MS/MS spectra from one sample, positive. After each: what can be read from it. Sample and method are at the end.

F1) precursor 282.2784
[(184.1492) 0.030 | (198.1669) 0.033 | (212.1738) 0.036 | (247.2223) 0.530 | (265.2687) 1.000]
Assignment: Ion formula probably C18H36NO+. Some main peaks are unassigned, so the spectrum may be mixed. Retention 1666 s.

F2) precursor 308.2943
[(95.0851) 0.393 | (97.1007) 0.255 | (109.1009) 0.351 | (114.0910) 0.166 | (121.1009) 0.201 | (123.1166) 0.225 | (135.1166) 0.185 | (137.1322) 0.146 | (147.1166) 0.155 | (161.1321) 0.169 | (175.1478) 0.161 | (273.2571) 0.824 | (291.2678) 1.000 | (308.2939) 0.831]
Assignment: Likely the lipid FA 20:2 amide (C20H37NO, [M+H]+). Estimated probability 0.88. Retention 1677 s.
Fragment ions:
m/z 95.0851 C7H11+
m/z 97.1007 C7H13+
m/z 109.1009 C8H13+
m/z 114.0910 C6H12NO+
m/z 121.1009 C9H13+
m/z 123.1166 C9H15+
m/z 135.1166 C10H15+
m/z 137.1322 C10H17+
m/z 147.1166 C11H15+
m/z 161.1321 C12H17+
m/z 273.2571 C20H33+ (loss of H2O + NH3)
m/z 291.2678 C20H35O+ (loss of NH3)
m/z 308.2939 C20H38NO+ precursor

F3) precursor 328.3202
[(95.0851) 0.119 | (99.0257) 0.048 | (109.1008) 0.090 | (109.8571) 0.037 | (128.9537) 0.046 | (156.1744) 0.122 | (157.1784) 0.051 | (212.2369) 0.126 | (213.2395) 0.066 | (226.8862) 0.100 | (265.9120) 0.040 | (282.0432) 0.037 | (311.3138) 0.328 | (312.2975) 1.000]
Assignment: Ion formula probably C20H42NO2+. Some main peaks are unassigned, so the spectrum may be mixed. Retention 1686 s.

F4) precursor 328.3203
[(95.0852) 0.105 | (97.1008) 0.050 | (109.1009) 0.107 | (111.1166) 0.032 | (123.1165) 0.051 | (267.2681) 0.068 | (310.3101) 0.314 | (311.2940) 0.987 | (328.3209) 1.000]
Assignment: Likely NAE 18:0, CCCCCCCCCCCCCCCCCC(=O)NCCO or a close isomer (C20H41NO2, [M+H]+). Class: Organonitrogen compounds. Estimated probability 0.70. Retention 1689 s.
Fragment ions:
m/z 95.0852 C7H11+
m/z 97.1008 C7H13+
m/z 109.1009 C8H13+
m/z 123.1165 C9H15+
m/z 267.2681 C18H35O+ (loss of C2H7NO)
m/z 310.3101 C20H40NO+ (loss of H2O)
m/z 311.2940 C20H39O2+ (loss of NH3)
m/z 328.3209 C20H42NO2+ precursor
Ranked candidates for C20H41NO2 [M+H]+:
NAE 18:0, CCCCCCCCCCCCCCCCCC(=O)NCCO 0.70
not listed 0.30

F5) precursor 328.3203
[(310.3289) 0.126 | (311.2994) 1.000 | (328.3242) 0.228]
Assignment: The ion is C20H42NO2+. Some main peaks are unassigned, so the spectrum may be mixed. Retention 1690 s.

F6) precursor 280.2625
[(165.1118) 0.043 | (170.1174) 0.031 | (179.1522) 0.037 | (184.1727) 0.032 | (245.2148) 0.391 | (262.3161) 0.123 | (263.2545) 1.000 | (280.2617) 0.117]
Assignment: The ion is C18H34NO+. A better scan would help confirm this. Some main peaks are unassigned, so the spectrum may be mixed. Retention 1692 s.

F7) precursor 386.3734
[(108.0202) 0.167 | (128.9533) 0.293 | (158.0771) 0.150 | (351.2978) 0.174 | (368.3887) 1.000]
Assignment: The ion is C22H48N3O2+. A better scan would help confirm this. Retention 1692 s.

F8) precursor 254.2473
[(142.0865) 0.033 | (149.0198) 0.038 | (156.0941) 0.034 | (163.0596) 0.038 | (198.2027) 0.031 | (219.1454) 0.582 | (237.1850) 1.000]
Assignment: The ion is C16H32NO+. A better scan would help confirm this. Some main peaks are unassigned, so the spectrum may be mixed. Retention 1707 s.

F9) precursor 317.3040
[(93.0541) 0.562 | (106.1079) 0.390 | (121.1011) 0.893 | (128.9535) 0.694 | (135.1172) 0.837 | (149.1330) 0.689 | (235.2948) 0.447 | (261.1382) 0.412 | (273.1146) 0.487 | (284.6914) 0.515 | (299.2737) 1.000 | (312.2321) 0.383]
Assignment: Ion formula probably C19H41O3+. Retention 1725 s.

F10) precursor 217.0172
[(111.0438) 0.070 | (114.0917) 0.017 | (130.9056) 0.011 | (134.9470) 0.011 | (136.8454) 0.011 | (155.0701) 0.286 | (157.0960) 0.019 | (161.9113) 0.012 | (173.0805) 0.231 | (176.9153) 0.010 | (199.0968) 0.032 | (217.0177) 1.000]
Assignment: Small ions: 111.0438 C6H7O2+. Retention 1729 s.

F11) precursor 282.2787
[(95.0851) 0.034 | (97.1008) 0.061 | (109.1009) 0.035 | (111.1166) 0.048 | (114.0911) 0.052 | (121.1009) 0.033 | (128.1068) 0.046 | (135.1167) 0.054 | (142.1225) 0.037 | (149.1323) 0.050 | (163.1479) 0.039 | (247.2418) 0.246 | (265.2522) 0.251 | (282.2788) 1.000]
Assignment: Tentatively the lipid FA 18:1 amide (C18H35NO, [M+H]+). Estimated probability 0.61. Retention 1731 s.
Fragment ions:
m/z 95.0851 C7H11+
m/z 97.1008 C7H13+
m/z 109.1009 C8H13+
m/z 111.1166 C8H15+
m/z 114.0911 C6H12NO+
m/z 121.1009 C9H13+
m/z 128.1068 C7H14NO+
m/z 135.1167 C10H15+
m/z 142.1225 C8H16NO+
m/z 149.1323 C11H17+
m/z 247.2418 C18H31+ (loss of H2O + NH3)
m/z 265.2522 C18H33O+ (loss of NH3)
m/z 282.2788 C18H36NO+ precursor

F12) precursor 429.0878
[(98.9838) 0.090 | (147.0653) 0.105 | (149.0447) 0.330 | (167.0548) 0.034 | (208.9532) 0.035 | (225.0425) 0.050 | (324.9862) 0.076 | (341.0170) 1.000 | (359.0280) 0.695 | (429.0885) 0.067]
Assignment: Likely siloxane background ion. Estimated probability 0.95. Retention 1733 s.

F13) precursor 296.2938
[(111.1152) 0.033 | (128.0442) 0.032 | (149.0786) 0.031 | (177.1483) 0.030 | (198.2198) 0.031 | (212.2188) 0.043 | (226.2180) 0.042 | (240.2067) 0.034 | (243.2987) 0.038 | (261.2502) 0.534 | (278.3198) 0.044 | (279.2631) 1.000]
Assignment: The ion is C19H38NO+. A better scan would help confirm this. Retention 1742 s.

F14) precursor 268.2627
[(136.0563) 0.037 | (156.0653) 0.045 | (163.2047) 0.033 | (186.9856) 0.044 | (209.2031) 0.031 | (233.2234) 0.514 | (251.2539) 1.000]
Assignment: The ion is C17H34NO+. A better scan would help confirm this. Some main peaks are unassigned, so the spectrum may be mixed. Retention 1746 s.

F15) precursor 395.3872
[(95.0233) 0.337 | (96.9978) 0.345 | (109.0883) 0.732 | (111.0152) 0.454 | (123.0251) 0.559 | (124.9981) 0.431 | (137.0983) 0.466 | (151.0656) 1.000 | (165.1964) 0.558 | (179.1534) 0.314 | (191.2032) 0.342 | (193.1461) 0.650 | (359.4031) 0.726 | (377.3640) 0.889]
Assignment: The ion is C26H51O2+. A better scan would help confirm this. Some main peaks are unassigned, so the spectrum may be mixed. Retention 1783 s.

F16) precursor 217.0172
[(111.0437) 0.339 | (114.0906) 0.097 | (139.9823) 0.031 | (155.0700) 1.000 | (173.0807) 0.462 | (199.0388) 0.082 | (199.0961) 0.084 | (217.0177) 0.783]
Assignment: Small ions: 111.0437 C6H7O2+. Retention 1787 s.

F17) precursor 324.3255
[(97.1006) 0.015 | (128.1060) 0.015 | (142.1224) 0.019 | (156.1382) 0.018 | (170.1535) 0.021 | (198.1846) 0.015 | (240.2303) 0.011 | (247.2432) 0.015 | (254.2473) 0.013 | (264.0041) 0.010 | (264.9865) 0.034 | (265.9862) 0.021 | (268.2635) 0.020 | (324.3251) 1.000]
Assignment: Ion formula probably C21H42NO+. This ion alone may not settle the call. Estimated probability 0.61. Retention 1794 s.
Fragment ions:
m/z 97.1006 C7H13+
m/z 128.1060 C7H14NO+
m/z 142.1224 C8H16NO+
m/z 156.1382 C9H18NO+
m/z 170.1535 C10H20NO+
m/z 198.1846 C12H24NO+
m/z 254.2473 C16H32NO+ (loss of C5H10)
m/z 268.2635 C17H34NO+ (loss of C4H8)
m/z 324.3251 C21H42NO+ precursor

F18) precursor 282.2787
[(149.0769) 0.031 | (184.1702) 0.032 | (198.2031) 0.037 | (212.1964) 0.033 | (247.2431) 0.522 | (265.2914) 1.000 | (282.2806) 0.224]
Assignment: The ion is C18H36NO+. A better scan would help confirm this. Some main peaks are unassigned, so the spectrum may be mixed. Retention 1799 s.

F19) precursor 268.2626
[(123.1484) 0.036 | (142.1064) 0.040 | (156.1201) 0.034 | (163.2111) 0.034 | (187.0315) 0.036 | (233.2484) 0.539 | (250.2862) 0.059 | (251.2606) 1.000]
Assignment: Ion formula probably C17H34NO+. Estimated probability 0.73. Retention 1811 s.

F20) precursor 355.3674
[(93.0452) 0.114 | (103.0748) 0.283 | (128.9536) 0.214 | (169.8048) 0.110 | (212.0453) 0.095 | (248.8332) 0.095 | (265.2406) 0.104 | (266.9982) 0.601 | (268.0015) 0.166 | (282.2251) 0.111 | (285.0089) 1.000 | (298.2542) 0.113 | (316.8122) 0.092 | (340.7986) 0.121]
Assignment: Likely siloxane background ion. Estimated probability 0.95. Retention 1811 s.

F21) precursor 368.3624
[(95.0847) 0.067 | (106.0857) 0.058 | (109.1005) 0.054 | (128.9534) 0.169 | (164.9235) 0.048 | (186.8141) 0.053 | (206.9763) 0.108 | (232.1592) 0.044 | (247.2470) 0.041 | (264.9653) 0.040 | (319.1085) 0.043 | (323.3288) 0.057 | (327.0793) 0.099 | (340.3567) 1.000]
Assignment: Small ions: 109.1005 C8H13+, 106.0857 C4H12NO2+, 95.0847 C7H11+. Retention 1826 s.

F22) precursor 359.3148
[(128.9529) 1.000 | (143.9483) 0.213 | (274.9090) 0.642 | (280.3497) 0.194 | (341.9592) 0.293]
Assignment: Ion formula probably C21H43O4+. A better scan would help confirm this. Retention 1843 s.

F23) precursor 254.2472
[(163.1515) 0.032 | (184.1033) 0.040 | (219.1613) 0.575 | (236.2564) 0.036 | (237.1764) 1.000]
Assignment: The ion is C16H32NO+. A better scan would help confirm this. Some main peaks are unassigned, so the spectrum may be mixed. Retention 1845 s.

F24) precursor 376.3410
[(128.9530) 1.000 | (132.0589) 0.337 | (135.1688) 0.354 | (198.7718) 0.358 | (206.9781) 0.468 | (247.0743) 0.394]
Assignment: Ion formula probably C21H46NO4+. A better scan would help confirm this. Retention 1847 s.

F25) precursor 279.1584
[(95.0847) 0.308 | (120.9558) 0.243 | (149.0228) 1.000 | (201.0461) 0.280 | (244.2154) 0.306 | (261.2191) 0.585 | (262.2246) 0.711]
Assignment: The ion is C16H23O4+. A better scan would help confirm this. Retention 1863 s.

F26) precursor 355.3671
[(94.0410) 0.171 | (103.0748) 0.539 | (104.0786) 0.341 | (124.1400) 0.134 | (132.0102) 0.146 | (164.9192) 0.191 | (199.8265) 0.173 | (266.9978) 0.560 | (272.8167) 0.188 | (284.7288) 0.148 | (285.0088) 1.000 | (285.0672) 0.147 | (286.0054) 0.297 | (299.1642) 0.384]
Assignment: Likely siloxane background ion. A better scan would help confirm this. Estimated probability 0.93. Retention 1876 s.

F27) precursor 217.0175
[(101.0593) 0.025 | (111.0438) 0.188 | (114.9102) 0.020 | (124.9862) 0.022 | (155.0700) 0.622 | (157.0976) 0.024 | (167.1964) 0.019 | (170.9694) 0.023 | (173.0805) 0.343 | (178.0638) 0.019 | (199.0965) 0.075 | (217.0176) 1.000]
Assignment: Small ions: 111.0438 C6H7O2+. Retention 1878 s.

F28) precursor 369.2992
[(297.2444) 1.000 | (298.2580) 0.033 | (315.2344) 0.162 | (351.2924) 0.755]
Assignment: Ion formula probably C22H41O4+. A better scan would help confirm this. Retention 1893 s.

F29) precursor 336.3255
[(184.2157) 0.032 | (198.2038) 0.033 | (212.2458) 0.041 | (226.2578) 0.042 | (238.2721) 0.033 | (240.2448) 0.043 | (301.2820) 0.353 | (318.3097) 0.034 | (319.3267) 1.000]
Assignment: The ion is C22H42NO+. A better scan would help confirm this. Some main peaks are unassigned, so the spectrum may be mixed. Retention 1908 s.

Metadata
Organism: Homo sapiens
Acquired on: LTQ Orbitrap Velos
Preparation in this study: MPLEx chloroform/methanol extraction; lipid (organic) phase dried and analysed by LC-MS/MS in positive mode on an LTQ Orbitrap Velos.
Treatment: MERS-CoV delta16 mutant infection
Time: 3 hours
Material: Calu-3 2B4 cells
Method: lipidomics, positive mode
Data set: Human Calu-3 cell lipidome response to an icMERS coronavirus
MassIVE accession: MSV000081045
